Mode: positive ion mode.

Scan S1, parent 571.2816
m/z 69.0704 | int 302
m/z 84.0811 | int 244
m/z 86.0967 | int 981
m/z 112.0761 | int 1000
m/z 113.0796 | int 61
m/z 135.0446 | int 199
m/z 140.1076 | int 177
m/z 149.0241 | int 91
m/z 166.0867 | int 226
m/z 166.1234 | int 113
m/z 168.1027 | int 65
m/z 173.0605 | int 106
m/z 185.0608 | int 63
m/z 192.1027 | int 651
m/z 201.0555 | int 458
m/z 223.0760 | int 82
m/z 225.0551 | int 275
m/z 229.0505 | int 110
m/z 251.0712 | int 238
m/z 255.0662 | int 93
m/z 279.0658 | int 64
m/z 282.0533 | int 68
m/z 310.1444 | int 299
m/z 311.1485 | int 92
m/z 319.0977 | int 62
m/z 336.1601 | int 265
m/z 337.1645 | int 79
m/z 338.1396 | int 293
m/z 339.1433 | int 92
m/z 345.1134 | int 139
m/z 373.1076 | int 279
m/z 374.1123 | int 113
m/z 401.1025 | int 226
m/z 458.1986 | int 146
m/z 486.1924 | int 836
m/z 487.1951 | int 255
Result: [M+H]+ of C34H38N2O6; a weak lead is O=C(C=CC1C(C(=O)N2CCCCC2)C(C=Cc2ccc3c(c2)OCO3)C1c1ccc2c(c1)OCO2)N1CCCCC1 or something close to it. Class: Benzodioxoles. It comes off at 5.5 min.
Peak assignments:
486.1924 = C29H28NO6+ loss of C5H11N
458.1986 = C28H28NO5+
401.1025 = C24H17O6+
373.1076 = C23H17O5+
345.1134 = C22H17O4+
338.1396 = C20H20NO4+
336.1601 = C21H22NO3+
319.0977 = C20H15O4+
310.1444 = C19H20NO3+
279.0658 = C17H11O4+
255.0662 = C15H11O4+
251.0712 = C16H11O3+
229.0505 = C13H9O4+
225.0551 = C14H9O3+
223.0760 = C15H11O2+
201.0555 = C12H9O3+
192.1027 = C11H14NO2+
185.0608 = C12H9O2+
173.0605 = C11H9O2+
168.1027 = C9H14NO2+
166.1234 = C10H16NO+
166.0867 = C9H12NO2+
149.0241 = C8H5O3+
140.1076 = C8H14NO+
135.0446 = C8H7O2+
112.0761 = C6H10NO+
86.0967 = C5H12N+
84.0811 = C5H10N+
69.0704 = C5H9+
Candidates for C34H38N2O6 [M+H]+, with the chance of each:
O=C(C1C=CC(c2ccc3c(c2)OCO3)C(C=Cc2ccc3c(c2)OCO3)C1C(=O)N1CCCCC1)N1CCCCC1 0.14
O=C(C1C=CC(c2ccc3c(c2)OCO3)C(C(=O)N2CCCCC2)C1C=Cc1ccc2c(c1)OCO2)N1CCCCC1 0.05
O=C(C=CC1C(C(=O)N2CCCCC2)C(C=Cc2ccc3c(c2)OCO3)C1c1ccc2c(c1)OCO2)N1CCCCC1 0.03
O=C(C=CC1C(C(=O)N2CCCCC2)C=CC(c2ccc3c(c2)OCO3)C1c1ccc2c(c1)OCO2)N1CCCCC1 0.03
something else 0.75

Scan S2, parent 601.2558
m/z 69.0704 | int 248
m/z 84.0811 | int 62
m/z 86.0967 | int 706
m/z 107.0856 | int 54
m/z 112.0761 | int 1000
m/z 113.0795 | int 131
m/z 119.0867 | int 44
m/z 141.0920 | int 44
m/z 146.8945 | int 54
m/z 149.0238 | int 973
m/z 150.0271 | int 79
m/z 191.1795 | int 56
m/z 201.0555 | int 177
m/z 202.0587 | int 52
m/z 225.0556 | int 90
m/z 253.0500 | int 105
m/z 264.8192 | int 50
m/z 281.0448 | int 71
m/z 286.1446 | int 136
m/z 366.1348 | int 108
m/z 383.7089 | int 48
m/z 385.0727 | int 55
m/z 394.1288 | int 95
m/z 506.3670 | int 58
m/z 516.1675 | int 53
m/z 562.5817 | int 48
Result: C34H37N2O8+; most likely C34H36N2O8 as [M+H]+. No structure assigned. Class: Benzodioxoles. It comes off at 5.5 min.
Peak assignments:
516.1675 = C29H26NO8+ loss of C5H11N
394.1288 = C22H20NO6+
385.0727 = C23H13O6+
366.1348 = C21H20NO5+
286.1446 = C17H20NO3+
281.0448 = C16H9O5+
253.0500 = C15H9O4+
225.0556 = C14H9O3+
201.0555 = C12H9O3+
191.1795 = C14H23+
149.0238 = C8H5O3+
141.0920 = C8H13O2+
119.0867 = C9H11+
112.0761 = C6H10NO+
107.0856 = C8H11+
86.0967 = C5H12N+
84.0811 = C5H10N+
69.0704 = C5H9+

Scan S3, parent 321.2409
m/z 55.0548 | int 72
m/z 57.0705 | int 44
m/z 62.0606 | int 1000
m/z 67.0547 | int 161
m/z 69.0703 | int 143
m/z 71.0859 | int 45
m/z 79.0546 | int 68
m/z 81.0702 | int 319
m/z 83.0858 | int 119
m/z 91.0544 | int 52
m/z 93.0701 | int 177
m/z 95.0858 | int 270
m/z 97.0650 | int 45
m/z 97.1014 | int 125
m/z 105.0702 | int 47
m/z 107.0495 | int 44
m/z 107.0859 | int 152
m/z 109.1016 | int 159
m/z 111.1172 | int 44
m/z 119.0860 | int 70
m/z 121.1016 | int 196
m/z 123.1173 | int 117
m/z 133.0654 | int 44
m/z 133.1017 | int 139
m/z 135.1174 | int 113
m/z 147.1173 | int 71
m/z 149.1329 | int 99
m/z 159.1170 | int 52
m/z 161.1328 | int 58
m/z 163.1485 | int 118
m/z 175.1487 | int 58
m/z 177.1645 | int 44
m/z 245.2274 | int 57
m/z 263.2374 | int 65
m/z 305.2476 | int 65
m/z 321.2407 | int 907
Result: Composition C18H34NaO3+; not identified further. It comes off at 5.6 min.
Peak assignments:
321.2407 = C18H34NaO3+ (precursor)
263.2374 = C18H31O+ loss of H3NaO2
245.2274 = C18H29+ loss of H5NaO3
177.1645 = C13H21+
175.1487 = C13H19+
163.1485 = C12H19+
161.1328 = C12H17+
159.1170 = C12H15+
149.1329 = C11H17+
147.1173 = C11H15+
135.1174 = C10H15+
133.1017 = C10H13+
123.1173 = C9H15+
121.1016 = C9H13+
119.0860 = C9H11+
111.1172 = C8H15+
109.1016 = C8H13+
107.0859 = C8H11+
107.0495 = C7H7O+
105.0702 = C8H9+
97.1014 = C7H13+
97.0650 = C6H9O+
95.0858 = C7H11+
93.0701 = C7H9+
91.0544 = C7H7+
83.0858 = C6H11+
81.0702 = C6H9+
79.0546 = C6H7+
71.0859 = C5H11+
69.0703 = C5H9+
67.0547 = C5H7+
57.0705 = C4H9+
55.0548 = C4H7+
Candidates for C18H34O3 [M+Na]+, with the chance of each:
FA 18:1+1O, CCCCCCCCC1OC1CCCCCCCC(=O)O 0.28
something else 0.72

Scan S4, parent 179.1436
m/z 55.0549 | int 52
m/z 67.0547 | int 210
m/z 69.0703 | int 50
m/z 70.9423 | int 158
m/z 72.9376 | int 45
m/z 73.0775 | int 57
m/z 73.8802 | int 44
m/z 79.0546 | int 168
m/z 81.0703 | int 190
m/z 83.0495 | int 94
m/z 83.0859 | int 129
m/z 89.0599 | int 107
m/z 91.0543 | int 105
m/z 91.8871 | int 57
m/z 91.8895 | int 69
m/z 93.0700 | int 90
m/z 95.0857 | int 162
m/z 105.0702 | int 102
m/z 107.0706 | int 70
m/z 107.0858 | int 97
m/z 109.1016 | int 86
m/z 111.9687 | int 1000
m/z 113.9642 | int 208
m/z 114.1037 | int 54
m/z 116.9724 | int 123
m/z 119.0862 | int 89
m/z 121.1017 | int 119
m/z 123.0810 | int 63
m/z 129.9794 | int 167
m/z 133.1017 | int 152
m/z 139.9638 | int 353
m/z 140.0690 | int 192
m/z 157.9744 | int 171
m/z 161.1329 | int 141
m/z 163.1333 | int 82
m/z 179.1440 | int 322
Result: Composition C12H19O+; not identified further. Much of the strong signal is not assigned to this ion. It comes off at 5.5 min.

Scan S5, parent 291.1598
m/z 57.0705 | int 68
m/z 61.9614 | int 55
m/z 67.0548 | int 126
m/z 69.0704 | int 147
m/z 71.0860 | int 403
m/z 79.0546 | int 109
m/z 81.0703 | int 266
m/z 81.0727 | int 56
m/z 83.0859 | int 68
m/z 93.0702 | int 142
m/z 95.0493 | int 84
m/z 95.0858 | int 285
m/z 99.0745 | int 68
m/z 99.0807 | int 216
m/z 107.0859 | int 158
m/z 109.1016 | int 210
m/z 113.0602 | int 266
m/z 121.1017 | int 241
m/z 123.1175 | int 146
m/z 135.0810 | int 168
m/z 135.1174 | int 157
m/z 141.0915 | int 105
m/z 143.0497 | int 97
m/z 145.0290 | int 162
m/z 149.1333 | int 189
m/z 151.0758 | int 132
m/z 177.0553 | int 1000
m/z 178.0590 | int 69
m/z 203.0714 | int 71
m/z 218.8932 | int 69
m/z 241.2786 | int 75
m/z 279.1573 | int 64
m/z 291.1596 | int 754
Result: Tentatively 3-hydroxy-1-(4-hydroxy-3-methoxyphenyl)deca-1,3-dien-5-one, CCCCCC(=O)C=C(O)C=Cc1ccc(O)c(OC)c1 (C17H22O4, [M+H]+). It comes off at 5.6 min.
Peak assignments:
291.1596 = C17H23O4+ (precursor)
203.0714 = C12H11O3+ loss of C5H12O
177.0553 = C10H9O3+
151.0758 = C9H11O2+
149.1333 = C11H17+
145.0290 = C9H5O2+
143.0497 = C10H7O+
141.0915 = C8H13O2+
135.1174 = C10H15+
135.0810 = C9H11O+
123.1175 = C9H15+
121.1017 = C9H13+
113.0602 = C6H9O2+
109.1016 = C8H13+
107.0859 = C8H11+
99.0807 = C6H11O+
95.0858 = C7H11+
95.0493 = C6H7O+
93.0702 = C7H9+
83.0859 = C6H11+
81.0703 = C6H9+
79.0546 = C6H7+
71.0860 = C5H11+
69.0704 = C5H9+
67.0548 = C5H7+
57.0705 = C4H9+
Candidates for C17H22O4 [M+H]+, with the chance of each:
3-hydroxy-1-(4-hydroxy-3-methoxyphenyl)deca-1,3-dien-5-one, CCCCCC(=O)C=C(O)C=Cc1ccc(O)c(OC)c1 0.50
CCCCCC(=O)C=C(O)C=Cc1ccc(O)c(CO)c1 0.04
something else 0.46

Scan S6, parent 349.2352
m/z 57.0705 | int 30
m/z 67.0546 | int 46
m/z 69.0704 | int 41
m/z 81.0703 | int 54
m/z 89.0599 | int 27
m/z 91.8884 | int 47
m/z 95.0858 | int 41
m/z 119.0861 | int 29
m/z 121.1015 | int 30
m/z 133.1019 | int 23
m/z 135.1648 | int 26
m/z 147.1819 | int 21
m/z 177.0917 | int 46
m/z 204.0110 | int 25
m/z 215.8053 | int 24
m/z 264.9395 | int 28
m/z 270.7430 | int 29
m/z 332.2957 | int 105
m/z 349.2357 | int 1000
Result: Tentative composition C19H34NaO4+. Possibly formed in the source. It comes off at 5.7 min.
Peak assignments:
349.2357 = C19H34NaO4+ (precursor)
177.0917 = C11H13O2+
133.1019 = C10H13+
121.1015 = C9H13+
119.0861 = C9H11+
95.0858 = C7H11+
81.0703 = C6H9+
69.0704 = C5H9+
67.0546 = C5H7+
57.0705 = C4H9+

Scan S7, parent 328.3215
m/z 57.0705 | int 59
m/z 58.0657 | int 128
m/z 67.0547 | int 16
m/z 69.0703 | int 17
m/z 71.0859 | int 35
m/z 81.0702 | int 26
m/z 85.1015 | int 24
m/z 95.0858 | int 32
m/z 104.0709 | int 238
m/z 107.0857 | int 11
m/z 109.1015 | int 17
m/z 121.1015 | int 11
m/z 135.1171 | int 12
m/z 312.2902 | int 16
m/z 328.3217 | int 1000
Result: [M+H]+ of C20H41NO2; probably carboxymethyl-hexadecyl-dimethylazanium, CCCCCCCCCCCCCCCC[N+](C)(C)CC(=O)[O-] or a near isomer. Class: Carboxylic acids and derivatives. It comes off at 5.6 min.
Peak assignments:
328.3217 = C20H42NO2+ (precursor)
312.2902 = C19H38NO2+ loss of CH4
135.1171 = C10H15+
121.1015 = C9H13+
109.1015 = C8H13+
107.0857 = C8H11+
104.0709 = C4H10NO2+
95.0858 = C7H11+
85.1015 = C6H13+
81.0702 = C6H9+
71.0859 = C5H11+
69.0703 = C5H9+
67.0547 = C5H7+
58.0657 = C3H8N+
57.0705 = C4H9+
Candidates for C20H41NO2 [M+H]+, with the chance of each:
carboxymethyl-hexadecyl-dimethylazanium, CCCCCCCCCCCCCCCC[N+](C)(C)CC(=O)[O-] 0.78
something else 0.22

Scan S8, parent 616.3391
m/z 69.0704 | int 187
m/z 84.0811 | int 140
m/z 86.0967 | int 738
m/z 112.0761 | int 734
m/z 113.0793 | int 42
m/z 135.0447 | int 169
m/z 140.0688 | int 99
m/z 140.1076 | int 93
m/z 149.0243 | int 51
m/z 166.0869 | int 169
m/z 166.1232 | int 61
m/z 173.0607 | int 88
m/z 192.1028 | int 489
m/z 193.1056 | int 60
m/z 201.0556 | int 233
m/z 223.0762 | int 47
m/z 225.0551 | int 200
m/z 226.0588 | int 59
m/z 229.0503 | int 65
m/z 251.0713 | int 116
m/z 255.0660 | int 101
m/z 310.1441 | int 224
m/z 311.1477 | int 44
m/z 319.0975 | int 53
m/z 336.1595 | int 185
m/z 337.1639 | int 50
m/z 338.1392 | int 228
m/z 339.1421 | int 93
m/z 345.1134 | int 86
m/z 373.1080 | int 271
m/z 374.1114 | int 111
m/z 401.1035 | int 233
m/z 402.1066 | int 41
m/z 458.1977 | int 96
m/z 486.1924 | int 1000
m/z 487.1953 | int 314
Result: Low-mass fragments fit 166.1232 C10H16NO+, 166.0869 C9H12NO2+, 140.1076 C8H14NO+, 112.0761 C6H10NO+, 86.0967 C5H12N+, 84.0811 C5H10N+, 69.0704 C5H9+. Often a marker: 86.0967 (leucine or isoleucine immonium); isomers are possible. Candidate ion formulas, none certain: C36H46N3O6+ (score 0.23, explains 84%). It comes off at 5.5 min.

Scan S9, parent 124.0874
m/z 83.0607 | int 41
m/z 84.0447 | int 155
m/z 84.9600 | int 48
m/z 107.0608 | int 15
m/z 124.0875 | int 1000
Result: Tentative composition C6H10N3+. It comes off at 5.5 min.

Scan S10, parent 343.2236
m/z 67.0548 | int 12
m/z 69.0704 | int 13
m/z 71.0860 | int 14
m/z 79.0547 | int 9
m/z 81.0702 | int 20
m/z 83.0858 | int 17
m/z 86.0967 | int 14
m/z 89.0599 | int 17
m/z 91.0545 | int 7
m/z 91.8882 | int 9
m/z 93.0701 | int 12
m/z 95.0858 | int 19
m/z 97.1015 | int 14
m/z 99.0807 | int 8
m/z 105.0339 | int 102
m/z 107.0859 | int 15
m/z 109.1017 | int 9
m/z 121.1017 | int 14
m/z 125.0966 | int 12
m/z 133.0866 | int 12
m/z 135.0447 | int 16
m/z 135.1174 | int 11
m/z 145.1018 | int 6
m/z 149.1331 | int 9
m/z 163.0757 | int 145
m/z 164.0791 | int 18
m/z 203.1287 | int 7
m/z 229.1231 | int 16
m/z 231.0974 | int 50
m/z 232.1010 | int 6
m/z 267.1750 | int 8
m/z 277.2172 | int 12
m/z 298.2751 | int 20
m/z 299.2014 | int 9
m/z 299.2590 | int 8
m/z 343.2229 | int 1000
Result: Low-mass fragments fit 149.1331 C11H17+, 135.1174 C10H15+, 133.0866 C6H13O3+, 125.0966 C8H13O+, 121.1017 C9H13+, 109.1017 C8H13+, 107.0859 C8H11+, 99.0807 C6H11O+, 97.1015 C7H13+, 95.0858 C7H11+, 93.0701 C7H9+, 89.0599 C4H9O2+, 86.0967 C5H12N+, 83.0858 C6H11+, 81.0702 C6H9+, 79.0547 C6H7+, 71.0860 C5H11+, 69.0704 C5H9+, 67.0548 C5H7+. It comes off at 5.6 min.

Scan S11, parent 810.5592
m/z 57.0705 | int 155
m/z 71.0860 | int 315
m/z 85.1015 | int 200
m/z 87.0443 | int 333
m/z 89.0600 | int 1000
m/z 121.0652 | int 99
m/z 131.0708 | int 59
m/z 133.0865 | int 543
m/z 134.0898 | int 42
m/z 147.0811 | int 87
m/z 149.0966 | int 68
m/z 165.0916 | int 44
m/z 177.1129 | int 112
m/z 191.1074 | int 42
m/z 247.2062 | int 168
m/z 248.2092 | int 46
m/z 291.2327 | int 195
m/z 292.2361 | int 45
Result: [M+NH4]+ of C41H76O14; a weak lead is CCCCCCCCCc1ccc(OCCOCCOCCOCCOCCOCCOCCOCCOCCOCCOCCOCCOCCO)cc1 or something close to it. It comes off at 5.7 min.
Peak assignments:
291.2327 = C19H31O2+
247.2062 = C17H27O+
191.1074 = C12H15O2+
177.1129 = C8H17O4+
165.0916 = C10H13O2+
149.0966 = C10H13O+
147.0811 = C10H11O+
133.0865 = C6H13O3+
131.0708 = C6H11O3+
121.0652 = C8H9O+
89.0600 = C4H9O2+
87.0443 = C4H7O2+
85.1015 = C6H13+
71.0860 = C5H11+
57.0705 = C4H9+
Candidates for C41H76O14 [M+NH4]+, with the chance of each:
CCCCCCCCCc1ccc(OCCOCCOCCOCCOCCOCCOCCOCCOCCOCCOCCOCCOCCO)cc1 0.23
CCCCCCC(C)(C)c1ccc(OCCOCCOCCOCCOCCOCCOCCOCCOCCOCCOCCOCCOCCO)cc1 0.05
CCC(C)CCC(CC)c1ccc(OCCOCCOCCOCCOCCOCCOCCOCCOCCOCCOCCOCCOCCO)cc1 0.05
CCCCCC(C)(CC)c1ccc(OCCOCCOCCOCCOCCOCCOCCOCCOCCOCCOCCOCCOCCO)cc1 0.03
something else 0.64

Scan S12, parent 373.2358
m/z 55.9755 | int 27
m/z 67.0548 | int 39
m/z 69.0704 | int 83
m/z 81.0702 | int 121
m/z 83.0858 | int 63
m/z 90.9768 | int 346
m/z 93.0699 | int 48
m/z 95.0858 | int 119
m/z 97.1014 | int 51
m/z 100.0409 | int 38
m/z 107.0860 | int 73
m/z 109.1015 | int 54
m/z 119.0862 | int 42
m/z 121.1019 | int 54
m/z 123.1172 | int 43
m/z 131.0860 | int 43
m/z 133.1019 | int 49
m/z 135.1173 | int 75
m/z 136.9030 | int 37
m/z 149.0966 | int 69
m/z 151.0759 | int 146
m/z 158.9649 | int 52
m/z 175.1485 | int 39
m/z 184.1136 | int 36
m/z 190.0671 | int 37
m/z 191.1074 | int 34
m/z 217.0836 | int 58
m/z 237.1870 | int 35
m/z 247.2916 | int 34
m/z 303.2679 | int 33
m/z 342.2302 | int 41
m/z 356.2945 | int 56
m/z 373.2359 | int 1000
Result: Composition C21H34NaO4+; not identified further. Another ion of the same compound would help confirm this. It comes off at 5.6 min.
Peak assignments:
373.2359 = C21H34NaO4+ (precursor)
217.0836 = C11H14NaO3+
191.1074 = C12H15O2+
175.1485 = C13H19+
151.0759 = C9H11O2+
149.0966 = C10H13O+
135.1173 = C10H15+
133.1019 = C10H13+
131.0860 = C10H11+
123.1172 = C9H15+
121.1019 = C9H13+
119.0862 = C9H11+
109.1015 = C8H13+
107.0860 = C8H11+
97.1014 = C7H13+
95.0858 = C7H11+
93.0699 = C7H9+
83.0858 = C6H11+
81.0702 = C6H9+
69.0704 = C5H9+
67.0548 = C5H7+

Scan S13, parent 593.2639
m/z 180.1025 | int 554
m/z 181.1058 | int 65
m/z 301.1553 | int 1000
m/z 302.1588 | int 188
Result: Tentative composition C34H38N2NaO6+. It comes off at 5.6 min.
Peak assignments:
301.1553 = C17H21N2O3+
180.1025 = C10H14NO2+
Candidates, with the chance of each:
Piperine, O=C(C=CC=Cc1ccc2c(c1)OCO2)N1CCCCC1 as [2M+Na]+ 0.18
Pipercyclobutanamide A(rel), O=C(C=CC1C(C=Cc2ccc3c(c2)OCO3)C(C(=O)N2CCCCC2)C1c1ccc2c(c1)OCO2)N1CCCCC1 as [M+Na]+ 0.03
something else 0.79

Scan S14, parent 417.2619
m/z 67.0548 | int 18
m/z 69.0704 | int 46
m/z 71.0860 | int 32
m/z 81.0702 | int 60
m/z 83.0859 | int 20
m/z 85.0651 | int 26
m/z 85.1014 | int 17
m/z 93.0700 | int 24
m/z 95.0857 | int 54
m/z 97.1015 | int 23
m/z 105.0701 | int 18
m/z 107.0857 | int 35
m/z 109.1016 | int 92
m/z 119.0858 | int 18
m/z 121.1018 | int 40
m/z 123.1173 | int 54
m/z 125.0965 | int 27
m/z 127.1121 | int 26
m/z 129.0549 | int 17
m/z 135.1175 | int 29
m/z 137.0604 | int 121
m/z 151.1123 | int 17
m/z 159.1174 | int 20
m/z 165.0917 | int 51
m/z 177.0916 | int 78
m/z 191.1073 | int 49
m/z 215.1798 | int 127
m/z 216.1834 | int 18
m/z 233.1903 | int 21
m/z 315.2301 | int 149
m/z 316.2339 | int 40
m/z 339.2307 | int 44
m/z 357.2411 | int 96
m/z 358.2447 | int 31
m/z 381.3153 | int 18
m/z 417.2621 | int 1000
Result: Tentative composition C23H38NaO5+. It comes off at 5.6 min.
Peak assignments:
417.2621 = C23H38NaO5+ (precursor)
357.2411 = C21H34NaO3+ loss of C2H4O2
339.2307 = C21H32NaO2+ loss of C2H6O3
315.2301 = C19H32NaO2+
233.1903 = C16H25O+
215.1798 = C16H23+
191.1073 = C12H15O2+
177.0916 = C11H13O2+
165.0917 = C10H13O2+
159.1174 = C12H15+
151.1123 = C10H15O+
137.0604 = C8H9O2+
135.1175 = C10H15+
129.0549 = C6H9O3+
127.1121 = C8H15O+
125.0965 = C8H13O+
123.1173 = C9H15+
121.1018 = C9H13+
119.0858 = C9H11+
109.1016 = C8H13+
107.0857 = C8H11+
105.0701 = C8H9+
97.1015 = C7H13+
95.0857 = C7H11+
93.0700 = C7H9+
85.1014 = C6H13+
85.0651 = C5H9O+
83.0859 = C6H11+
81.0702 = C6H9+
71.0860 = C5H11+
69.0704 = C5H9+
67.0548 = C5H7+

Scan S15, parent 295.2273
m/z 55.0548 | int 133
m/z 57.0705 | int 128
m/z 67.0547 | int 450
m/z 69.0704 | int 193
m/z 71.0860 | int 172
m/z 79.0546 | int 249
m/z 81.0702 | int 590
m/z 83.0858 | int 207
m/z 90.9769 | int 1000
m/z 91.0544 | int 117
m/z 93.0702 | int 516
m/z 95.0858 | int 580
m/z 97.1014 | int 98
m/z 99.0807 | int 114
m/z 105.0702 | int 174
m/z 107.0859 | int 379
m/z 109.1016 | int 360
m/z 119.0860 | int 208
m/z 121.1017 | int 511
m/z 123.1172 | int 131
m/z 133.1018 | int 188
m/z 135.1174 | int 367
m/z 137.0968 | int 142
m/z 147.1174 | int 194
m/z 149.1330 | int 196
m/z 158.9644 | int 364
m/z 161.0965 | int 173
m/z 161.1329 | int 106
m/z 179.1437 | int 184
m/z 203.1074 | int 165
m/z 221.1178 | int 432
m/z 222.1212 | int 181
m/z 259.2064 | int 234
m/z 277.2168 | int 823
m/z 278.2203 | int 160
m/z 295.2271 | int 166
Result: C18H31O3+; most likely C18H30O3 as [M+H]+. No structure assigned. It comes off at 5.5 min.
Peak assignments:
295.2271 = C18H31O3+ (precursor)
277.2168 = C18H29O2+ loss of H2O
259.2064 = C18H27O+ loss of 2 H2O
179.1437 = C12H19O+
161.1329 = C12H17+
161.0965 = C11H13O+
149.1330 = C11H17+
147.1174 = C11H15+
137.0968 = C9H13O+
135.1174 = C10H15+
133.1018 = C10H13+
123.1172 = C9H15+
121.1017 = C9H13+
119.0860 = C9H11+
109.1016 = C8H13+
107.0859 = C8H11+
105.0702 = C8H9+
99.0807 = C6H11O+
97.1014 = C7H13+
95.0858 = C7H11+
93.0702 = C7H9+
91.0544 = C7H7+
83.0858 = C6H11+
81.0702 = C6H9+
79.0546 = C6H7+
71.0860 = C5H11+
69.0704 = C5H9+
67.0547 = C5H7+
57.0705 = C4H9+
55.0548 = C4H7+

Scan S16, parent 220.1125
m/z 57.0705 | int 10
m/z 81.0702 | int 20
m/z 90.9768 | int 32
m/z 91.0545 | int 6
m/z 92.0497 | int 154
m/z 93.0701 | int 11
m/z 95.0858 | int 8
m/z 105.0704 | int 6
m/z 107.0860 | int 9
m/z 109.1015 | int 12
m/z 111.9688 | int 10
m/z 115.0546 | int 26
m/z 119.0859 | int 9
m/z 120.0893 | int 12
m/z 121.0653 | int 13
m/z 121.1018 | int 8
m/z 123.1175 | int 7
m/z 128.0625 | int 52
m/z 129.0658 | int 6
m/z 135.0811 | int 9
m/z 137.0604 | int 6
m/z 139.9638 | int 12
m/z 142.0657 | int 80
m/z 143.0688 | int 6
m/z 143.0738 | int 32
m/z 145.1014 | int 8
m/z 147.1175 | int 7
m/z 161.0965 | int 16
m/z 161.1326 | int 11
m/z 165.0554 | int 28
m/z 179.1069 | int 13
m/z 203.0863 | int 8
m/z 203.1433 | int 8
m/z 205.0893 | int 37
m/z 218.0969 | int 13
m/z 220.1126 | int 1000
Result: Tentatively N-Phenyl-1-naphthylamine, c1ccc(Nc2cccc3ccccc23)cc1 (C16H13N, [M+H]+). Class: Naphthalenes. It comes off at 5.5 min.
Peak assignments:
220.1126 = C16H14N+ (precursor)
205.0893 = C15H11N+•
203.0863 = C16H11+ loss of NH3
143.0738 = C10H9N+•
142.0657 = C10H8N+ loss of C6H6
128.0625 = C10H8+•
115.0546 = C9H7+
105.0704 = C8H9+
93.0701 = C7H9+
92.0497 = C6H6N+
91.0545 = C7H7+
81.0702 = C6H9+
Candidates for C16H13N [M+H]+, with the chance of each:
N-Phenyl-1-naphthylamine, c1ccc(Nc2cccc3ccccc23)cc1 0.51
N-phenyl-3H-naphthalen-2-imine, C1=c2ccccc2=CC(=Nc2ccccc2)C1 0.22
something else 0.27

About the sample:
Species: Homo sapiens
Instrument: Q Exactive
Preparation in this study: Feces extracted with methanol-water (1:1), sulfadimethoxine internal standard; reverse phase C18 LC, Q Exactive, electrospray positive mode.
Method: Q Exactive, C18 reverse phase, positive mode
Extract: methanol-water (1:1)
Treatment: vegan diet
Material: feces
Material form: lyophilized
Project: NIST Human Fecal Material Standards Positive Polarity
